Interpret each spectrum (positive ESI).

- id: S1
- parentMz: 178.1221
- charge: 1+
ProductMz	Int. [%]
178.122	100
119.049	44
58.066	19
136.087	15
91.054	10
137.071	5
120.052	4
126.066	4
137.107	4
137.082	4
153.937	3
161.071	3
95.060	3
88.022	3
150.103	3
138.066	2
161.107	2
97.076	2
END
Best ion formula, uncertain: C11H16NO+. The call may need more than this one scan. Observed at 7.3 min.
Peaks: 58.066 = C3H8N+ (C8H8O lost) | 91.054 = C7H7+ (C4H9NO lost) | 119.049 = C8H7O+ (C3H9N lost) | 178.122 = precursor

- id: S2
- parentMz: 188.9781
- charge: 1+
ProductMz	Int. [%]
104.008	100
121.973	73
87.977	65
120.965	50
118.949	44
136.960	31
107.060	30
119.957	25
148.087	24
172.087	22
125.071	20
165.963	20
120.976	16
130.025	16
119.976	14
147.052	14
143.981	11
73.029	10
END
Likely inorganic or metal-containing ion. A better scan would help confirm this. Observed at 7.3 min.

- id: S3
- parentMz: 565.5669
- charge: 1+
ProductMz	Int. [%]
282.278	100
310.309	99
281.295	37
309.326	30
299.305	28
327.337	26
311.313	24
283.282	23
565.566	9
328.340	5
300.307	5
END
[M+H]+ of C36H72N2O2; probably N-[2-(hexadecanoylamino)ethyl]octadecanamide, CCCCCCCCCCCCCCCCCC(=O)NCCNC(=O)CCCCCCCCCCCCCCC or a near isomer. Likely class: Fatty Acyls. Observed at 7.3 min.
Peaks: 281.295 = C18H37N2+ | 282.278 = C18H36NO+ | 299.305 = C18H39N2O+ | 309.326 = C20H41N2+ | 310.309 = C20H40NO+ | 327.337 = C20H43N2O+ | 565.566 = precursor
Ranked candidates for C36H72N2O2 [M+H]+: N-[2-(hexadecanoylamino)ethyl]octadecanamide, CCCCCCCCCCCCCCCCCC(=O)NCCNC(=O)CCCCCCCCCCCCCCC: 73% | something else: 27%

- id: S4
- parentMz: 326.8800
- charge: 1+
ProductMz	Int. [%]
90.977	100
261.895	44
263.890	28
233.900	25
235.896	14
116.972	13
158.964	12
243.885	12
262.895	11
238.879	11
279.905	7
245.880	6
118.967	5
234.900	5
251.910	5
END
Likely inorganic or metal-containing ion. Observed at 7.3 min.

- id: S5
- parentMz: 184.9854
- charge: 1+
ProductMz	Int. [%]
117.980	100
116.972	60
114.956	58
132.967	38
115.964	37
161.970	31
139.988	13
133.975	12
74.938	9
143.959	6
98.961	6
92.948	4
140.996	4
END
Likely inorganic or metal-containing ion. Observed at 7.4 min.

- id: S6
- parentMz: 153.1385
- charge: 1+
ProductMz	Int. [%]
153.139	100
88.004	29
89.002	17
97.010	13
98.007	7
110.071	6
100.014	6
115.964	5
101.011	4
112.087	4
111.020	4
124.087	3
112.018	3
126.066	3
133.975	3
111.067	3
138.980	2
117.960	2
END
Best ion formula, uncertain: C9H17N2+. The call may need more than this one scan. Observed at 7.4 min.

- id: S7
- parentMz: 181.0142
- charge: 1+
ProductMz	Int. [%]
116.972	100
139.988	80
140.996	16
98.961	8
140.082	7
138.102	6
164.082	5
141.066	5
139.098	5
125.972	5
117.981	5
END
Likely inorganic or metal-containing ion. Observed at 7.4 min.

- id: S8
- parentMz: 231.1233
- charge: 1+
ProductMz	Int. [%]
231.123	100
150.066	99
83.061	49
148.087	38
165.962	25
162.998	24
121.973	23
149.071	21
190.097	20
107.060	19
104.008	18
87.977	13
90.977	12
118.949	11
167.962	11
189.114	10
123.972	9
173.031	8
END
Best ion formula, uncertain: C12H15N4O+. The call may need more than this one scan. Observed at 7.4 min.
Peaks: 83.061 = C4H7N2+ (C8H8N2O lost) | 107.060 = C6H7N2+ (C6H8N2O lost) | 148.087 = C8H10N3+ (C4H5NO lost) | 149.071 = C8H9N2O+ (C4H6N2 lost) | 150.066 = C7H8N3O+ (C5H7N lost) | 189.114 = C10H13N4+ (C2H2O lost) | 190.097 = C10H12N3O+ (C2H3N lost) | 231.123 = precursor

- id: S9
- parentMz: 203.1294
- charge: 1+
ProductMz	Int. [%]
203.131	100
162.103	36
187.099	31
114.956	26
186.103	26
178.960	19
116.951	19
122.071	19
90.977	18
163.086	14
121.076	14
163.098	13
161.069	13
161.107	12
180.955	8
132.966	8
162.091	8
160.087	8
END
Neutral losses: NH3 to 186.103. Low-mass fragments fit 161.107 C10H13N2+, 121.076 C7H9N2+. Observed at 7.4 min.

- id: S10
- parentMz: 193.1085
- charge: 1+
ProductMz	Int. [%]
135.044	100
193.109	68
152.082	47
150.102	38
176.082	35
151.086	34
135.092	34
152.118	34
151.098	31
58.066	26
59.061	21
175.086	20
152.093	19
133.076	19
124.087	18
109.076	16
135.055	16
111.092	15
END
Best ion formula, uncertain: C9H13N4O+. This ion alone may not settle the call. Observed at 7.4 min.
Peaks: 58.066 = C3H8N+ (C6H5N3O lost) | 59.061 = C2H7N2+ (C7H6N2O lost) | 109.076 = C6H9N2+ (C3H4N2O lost) | 111.092 = C6H11N2+ (C3H2N2O lost) | 124.087 = C6H10N3+ (C3H3NO lost) | 133.076 = C8H9N2+ (CH4N2O lost) | 135.055 = C7H7N2O+ (C2H6N2 lost) | 135.092 = C8H11N2+ (CH2N2O lost) | 150.102 = C8H12N3+ (HNCO lost) | 151.086 = C8H11N2O+ (CH2N2 lost) | 151.098 = C7H11N4+ (C2H2O lost) | 152.082 = C7H10N3O+ (C2H3N lost) | 176.082 = C9H10N3O+ (NH3 lost) | 193.109 = precursor

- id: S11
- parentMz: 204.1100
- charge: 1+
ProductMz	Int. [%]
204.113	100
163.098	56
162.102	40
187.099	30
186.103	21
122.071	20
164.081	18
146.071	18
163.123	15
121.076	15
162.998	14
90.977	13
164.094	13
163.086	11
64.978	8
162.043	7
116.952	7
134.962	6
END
Ion C11H14N3O+, likely [M+H]+ of C11H13N3O; structure open. Observed at 7.5 min.
Peaks: 121.076 = C7H9N2+ (C4H5NO lost) | 122.071 = C6H8N3+ (C5H6O lost) | 146.071 = C8H8N3+ (C3H6O lost) | 162.102 = C9H12N3+ (C2H2O lost) | 163.086 = C9H11N2O+ (C2H3N lost) | 164.081 = C8H10N3O+ (C3H4 lost) | 164.094 = C9H12N2O+• | 186.103 = C11H12N3+ (H2O lost) | 204.113 = precursor

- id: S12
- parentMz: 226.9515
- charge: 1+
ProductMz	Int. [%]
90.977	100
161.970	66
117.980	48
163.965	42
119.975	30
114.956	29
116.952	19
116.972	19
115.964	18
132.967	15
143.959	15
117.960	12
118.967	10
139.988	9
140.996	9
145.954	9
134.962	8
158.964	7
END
Likely inorganic or metal-containing ion. Observed at 7.5 min.

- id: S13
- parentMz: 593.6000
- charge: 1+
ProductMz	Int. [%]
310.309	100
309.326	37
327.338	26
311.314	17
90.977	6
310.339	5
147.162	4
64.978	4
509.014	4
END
[M+H]+ of C38H76N2O2; probably CCCCCCCCCCCCCCCCCC(=O)NCCNC(=O)CCCCCCCCCCCCCCCCC or a near isomer. Observed at 7.5 min.
Peaks: 309.326 = C20H41N2+ | 310.309 = C20H40NO+ | 327.338 = C20H43N2O+
Ranked candidates for C38H76N2O2 [M+H]+: CCCCCCCCCCCCCCCCCC(=O)NCCNC(=O)CCCCCCCCCCCCCCCCC: 74% | something else: 26%

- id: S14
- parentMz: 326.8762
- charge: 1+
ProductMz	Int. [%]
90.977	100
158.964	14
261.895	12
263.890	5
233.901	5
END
Likely inorganic or metal-containing ion. Observed at 7.5 min.

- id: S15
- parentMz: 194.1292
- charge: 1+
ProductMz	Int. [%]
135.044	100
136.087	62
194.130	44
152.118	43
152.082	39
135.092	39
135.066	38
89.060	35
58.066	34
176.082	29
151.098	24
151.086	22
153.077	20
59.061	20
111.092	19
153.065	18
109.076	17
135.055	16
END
Ion C10H16N3O+, likely [M+H]+ of C10H15N3O; structure open. A better scan would help confirm this. Observed at 7.5 min.
Peaks: 58.066 = C3H8N+ (C7H8N2O lost) | 59.061 = C2H7N2+ (C8H9NO lost) | 109.076 = C6H9N2+ (C4H7NO lost) | 111.092 = C6H11N2+ (C4H5NO lost) | 135.055 = C7H7N2O+ (C3H9N lost) | 135.092 = C8H11N2+ (C2H5NO lost) | 136.087 = C7H10N3+ (C3H6O lost) | 151.086 = C8H11N2O+ (C2H5N lost) | 152.082 = C7H10N3O+ (C3H6 lost) | 152.118 = C8H14N3+ (C2H2O lost) | 194.130 = precursor

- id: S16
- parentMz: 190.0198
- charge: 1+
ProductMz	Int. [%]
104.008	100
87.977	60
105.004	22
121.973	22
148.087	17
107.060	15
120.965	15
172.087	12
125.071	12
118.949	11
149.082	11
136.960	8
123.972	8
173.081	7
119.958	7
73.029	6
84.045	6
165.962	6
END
No confident match or formula. Observed at 7.5 min.

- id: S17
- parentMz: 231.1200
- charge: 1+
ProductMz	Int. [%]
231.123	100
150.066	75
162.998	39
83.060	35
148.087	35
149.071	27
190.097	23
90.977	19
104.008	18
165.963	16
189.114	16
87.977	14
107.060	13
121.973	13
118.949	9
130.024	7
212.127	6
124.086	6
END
Low-mass fragments fit 124.086 C6H10N3+, 107.060 C6H7N2+, 83.060 C4H7N2+. Observed at 7.5 min.

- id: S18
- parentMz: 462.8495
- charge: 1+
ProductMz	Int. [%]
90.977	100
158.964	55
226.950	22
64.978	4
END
Reads as salt cluster ion (C4H8O10Cl2Na6K+). Observed at 7.6 min.

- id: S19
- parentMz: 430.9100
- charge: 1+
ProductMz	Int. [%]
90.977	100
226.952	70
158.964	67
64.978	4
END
Likely inorganic or metal-containing ion. Observed at 7.6 min.

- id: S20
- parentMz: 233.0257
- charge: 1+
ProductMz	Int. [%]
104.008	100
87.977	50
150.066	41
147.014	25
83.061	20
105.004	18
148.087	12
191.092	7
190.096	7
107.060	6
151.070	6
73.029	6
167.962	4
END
Low-mass fragments fit 73.029 C3H5O2+. Observed at 7.6 min.

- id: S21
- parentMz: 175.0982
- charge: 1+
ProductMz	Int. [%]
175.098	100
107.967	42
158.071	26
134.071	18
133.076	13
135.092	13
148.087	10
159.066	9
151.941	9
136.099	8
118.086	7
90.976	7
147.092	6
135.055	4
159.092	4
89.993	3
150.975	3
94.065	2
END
Best ion formula, uncertain: C9H11N4+. Observed at 7.6 min.
Peaks: 94.065 = C6H8N+ (C3H3N3 lost) | 133.076 = C8H9N2+ (CH2N2 lost) | 134.071 = C7H8N3+ (C2H3N lost) | 135.092 = C8H11N2+ (CN2 lost) | 148.087 = C8H10N3+ (HCN lost) | 158.071 = C9H8N3+ (NH3 lost) | 159.066 = C8H7N4+ (CH4 lost) | 175.098 = precursor

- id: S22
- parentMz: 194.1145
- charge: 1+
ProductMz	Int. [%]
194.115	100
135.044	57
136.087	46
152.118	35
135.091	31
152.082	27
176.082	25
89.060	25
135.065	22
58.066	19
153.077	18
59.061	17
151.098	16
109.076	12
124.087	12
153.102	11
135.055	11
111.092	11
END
Low-mass fragments fit 152.118 C8H14N3+, 135.091 C8H11N2+, 89.060 C4H9O2+, 59.061 C2H7N2+, 58.066 C3H8N+. Commonly read as 89.060 (polyethylene glycol unit), though other structures fit. Observed at 7.6 min.

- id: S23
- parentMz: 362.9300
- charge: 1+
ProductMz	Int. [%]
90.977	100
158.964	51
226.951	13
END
Reads as salt cluster ion (C2H9O10SNa6+). Observed at 7.6 min.

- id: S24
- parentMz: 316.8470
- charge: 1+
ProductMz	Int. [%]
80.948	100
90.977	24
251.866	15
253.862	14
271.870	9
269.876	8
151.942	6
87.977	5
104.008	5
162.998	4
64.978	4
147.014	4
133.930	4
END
Likely inorganic or metal-containing ion. Observed at 7.6 min.

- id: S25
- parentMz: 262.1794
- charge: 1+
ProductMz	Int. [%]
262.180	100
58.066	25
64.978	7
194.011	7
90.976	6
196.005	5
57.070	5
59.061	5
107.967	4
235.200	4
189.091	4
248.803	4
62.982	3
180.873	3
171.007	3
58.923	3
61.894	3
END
Ion formula C16H24NO2+; adduct and structure open. A better scan would help confirm this. Observed at 7.6 min.

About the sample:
Sample origin: Mus musculus
Instrument: Q Exactive
Study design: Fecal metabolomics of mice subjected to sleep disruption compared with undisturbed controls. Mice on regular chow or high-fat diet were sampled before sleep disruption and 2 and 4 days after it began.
Preparation in this study: Fecal samples extracted and analysed by C18 reversed-phase UHPLC on a Thermo Q Exactive, positive-mode LC-MS/MS.
Run details: method: C18 RP UHPLC, Q Exactive, positive mode; strain: C57BL/6N; treatment: sleep disruption; time: before sleep disruption; medium: high-fat diet; material: feces; latitude and longitude as deposited: 42.06 N, 87.67 W
Dataset: ONR MouseStudy
MassIVE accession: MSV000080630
